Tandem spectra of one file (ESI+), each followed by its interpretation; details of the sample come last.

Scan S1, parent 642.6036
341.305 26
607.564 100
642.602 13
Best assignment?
Ion formula C39H80NO5+; adduct and structure open. A better scan would help confirm this. It comes off at 8.9 min.

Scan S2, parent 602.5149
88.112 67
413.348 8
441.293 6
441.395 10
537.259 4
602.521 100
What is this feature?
Low-mass fragments fit 88.112 C5H14N+. Candidate ion formulas, none certain: C38H68NO4+ (score 0.62, explains 50%). It comes off at 9.4 min.

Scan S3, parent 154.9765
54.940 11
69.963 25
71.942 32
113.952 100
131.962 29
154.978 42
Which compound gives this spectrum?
Likely inorganic or metal-containing ion. It comes off at 9.5 min.

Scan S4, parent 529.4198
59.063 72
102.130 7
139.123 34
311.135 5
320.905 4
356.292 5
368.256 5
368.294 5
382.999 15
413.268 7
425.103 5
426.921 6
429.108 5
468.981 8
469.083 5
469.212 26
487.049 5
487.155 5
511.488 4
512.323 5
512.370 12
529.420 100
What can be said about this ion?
Low-mass fragments fit 139.123 C8H15N2+. It comes off at 9.5 min.

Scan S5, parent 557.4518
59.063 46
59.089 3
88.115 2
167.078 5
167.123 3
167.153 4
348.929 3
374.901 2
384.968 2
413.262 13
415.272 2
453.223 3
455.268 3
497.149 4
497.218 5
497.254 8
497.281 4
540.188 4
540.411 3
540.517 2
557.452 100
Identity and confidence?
Best ion formula, uncertain: C31H61N2O6+. This ion alone may not settle the call. It comes off at 9.5 min.

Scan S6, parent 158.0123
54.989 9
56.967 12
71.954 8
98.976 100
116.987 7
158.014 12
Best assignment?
Likely inorganic or metal-containing ion. It comes off at 9.6 min.

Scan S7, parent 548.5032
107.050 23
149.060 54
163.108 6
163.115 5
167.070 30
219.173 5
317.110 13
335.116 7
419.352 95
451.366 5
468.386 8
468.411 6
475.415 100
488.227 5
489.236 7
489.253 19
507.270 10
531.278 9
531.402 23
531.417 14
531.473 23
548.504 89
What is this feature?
Likely Irganox 1076, CCCCCCCCCCCCCCCCCCOC(=O)CCc1cc(C(C)(C)C)c(O)c(C(C)(C)C)c1 or a close isomer (C35H62O3, [M+NH4]+). A better scan would help confirm this. It comes off at 9.7 min.
Peak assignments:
m/z 107.050 C7H7O+
m/z 149.060 C9H9O2+
m/z 167.070 C9H11O3+
m/z 419.352 C27H47O3+ (loss of C8H19N)
m/z 475.415 C31H55O3+ (loss of C4H11N)
m/z 548.504 C35H66NO3+ (precursor)
Candidates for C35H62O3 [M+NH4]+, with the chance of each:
Irganox 1076, CCCCCCCCCCCCCCCCCCOC(=O)CCc1cc(C(C)(C)C)c(O)c(C(C)(C)C)c1 76%
none of these 24%

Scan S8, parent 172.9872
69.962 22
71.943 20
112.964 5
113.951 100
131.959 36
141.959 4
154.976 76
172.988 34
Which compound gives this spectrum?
Likely inorganic or metal-containing ion. It comes off at 9.8 min.

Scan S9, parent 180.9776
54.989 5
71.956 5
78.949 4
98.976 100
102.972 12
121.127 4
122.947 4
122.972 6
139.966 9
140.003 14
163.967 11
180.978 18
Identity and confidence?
Likely inorganic or metal-containing ion. It comes off at 9.8 min.

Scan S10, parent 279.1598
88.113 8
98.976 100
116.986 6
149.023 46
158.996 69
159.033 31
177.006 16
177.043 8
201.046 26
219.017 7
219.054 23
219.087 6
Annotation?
Likely calcium adduct ion: CaC10H27N2O4+. It comes off at 9.8 min.

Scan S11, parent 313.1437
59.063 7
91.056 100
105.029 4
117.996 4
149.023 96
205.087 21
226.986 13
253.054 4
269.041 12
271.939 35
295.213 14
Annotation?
Best ion formula, uncertain: C19H21O4+. This spectrum alone may not be enough to confirm it. It comes off at 9.8 min.

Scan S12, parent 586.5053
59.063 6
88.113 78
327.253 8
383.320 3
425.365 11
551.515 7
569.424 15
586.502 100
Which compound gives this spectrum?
Ion formula C34H68NO6+; adduct and structure open. A better scan would help confirm this. It comes off at 9.9 min.
Peak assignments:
m/z 327.253 C19H35O4+
m/z 425.365 C26H49O4+ (loss of C8H19NO2)
m/z 586.502 C34H68NO6+ (precursor)

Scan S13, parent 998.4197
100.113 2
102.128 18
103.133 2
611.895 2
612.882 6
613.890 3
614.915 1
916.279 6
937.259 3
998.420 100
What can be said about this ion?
Low-mass fragments fit 102.128 C6H16N+, 100.113 C6H14N+. It comes off at 10.5 min.

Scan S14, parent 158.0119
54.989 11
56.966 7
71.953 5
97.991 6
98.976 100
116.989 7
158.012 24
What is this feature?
Likely inorganic or metal-containing ion. It comes off at 10.8 min.

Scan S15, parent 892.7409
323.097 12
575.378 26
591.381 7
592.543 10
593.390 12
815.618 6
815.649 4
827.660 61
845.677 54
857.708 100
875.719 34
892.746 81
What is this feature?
Mass differences fit NH3 to 875.719, H2O + NH3 to 857.708. It comes off at 10.8 min.

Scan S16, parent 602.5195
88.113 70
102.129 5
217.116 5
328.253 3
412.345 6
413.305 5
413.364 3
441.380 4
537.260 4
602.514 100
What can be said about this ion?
Low-mass fragments fit 102.129 C6H16N+, 88.113 C5H14N+. It comes off at 10.8 min.

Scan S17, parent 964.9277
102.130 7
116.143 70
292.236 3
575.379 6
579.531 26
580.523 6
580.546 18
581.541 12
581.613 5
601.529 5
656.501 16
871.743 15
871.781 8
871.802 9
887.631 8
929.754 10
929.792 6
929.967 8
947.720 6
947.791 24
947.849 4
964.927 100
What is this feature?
Best ion formula, uncertain: C61H122NO6+. It comes off at 11.0 min.

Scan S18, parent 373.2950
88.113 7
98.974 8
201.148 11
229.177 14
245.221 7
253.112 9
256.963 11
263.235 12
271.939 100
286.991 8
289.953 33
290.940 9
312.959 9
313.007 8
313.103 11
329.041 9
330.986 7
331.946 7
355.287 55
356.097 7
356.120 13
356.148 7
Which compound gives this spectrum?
Low-mass fragments fit 88.113 C5H14N+. It comes off at 11.0 min.

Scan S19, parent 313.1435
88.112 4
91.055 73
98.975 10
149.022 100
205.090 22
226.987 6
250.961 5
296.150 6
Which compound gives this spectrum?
Best ion formula, uncertain: C19H21O4+. This spectrum alone may not be enough to confirm it. It comes off at 11.1 min.

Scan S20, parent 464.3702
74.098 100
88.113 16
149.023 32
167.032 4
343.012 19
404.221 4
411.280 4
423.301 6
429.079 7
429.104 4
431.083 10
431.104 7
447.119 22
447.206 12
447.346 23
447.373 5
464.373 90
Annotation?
Mass differences fit NH3 to 447.346. Low-mass fragments fit 88.113 C5H14N+. It comes off at 11.2 min.

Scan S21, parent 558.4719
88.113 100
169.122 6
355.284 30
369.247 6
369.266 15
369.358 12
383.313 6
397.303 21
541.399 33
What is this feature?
Best ion formula, uncertain: C32H64NO6+. It comes off at 11.2 min.
Peak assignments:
m/z 169.122 C10H17O2+
m/z 355.284 C21H39O4+

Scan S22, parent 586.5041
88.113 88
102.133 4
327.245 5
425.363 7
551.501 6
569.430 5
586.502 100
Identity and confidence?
Low-mass fragments fit 88.113 C5H14N+. Candidate ion formulas, none certain: C34H68NO6+ (score 0.64, explains 48%). It comes off at 11.2 min.

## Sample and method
Organism or sample type: Homo sapiens
Study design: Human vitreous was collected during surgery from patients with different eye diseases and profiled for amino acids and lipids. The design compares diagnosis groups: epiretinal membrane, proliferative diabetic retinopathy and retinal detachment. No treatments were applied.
This injection: method: positive mode; material: vitreous body; clinical group: proliferative diabetic retinopathy
Study: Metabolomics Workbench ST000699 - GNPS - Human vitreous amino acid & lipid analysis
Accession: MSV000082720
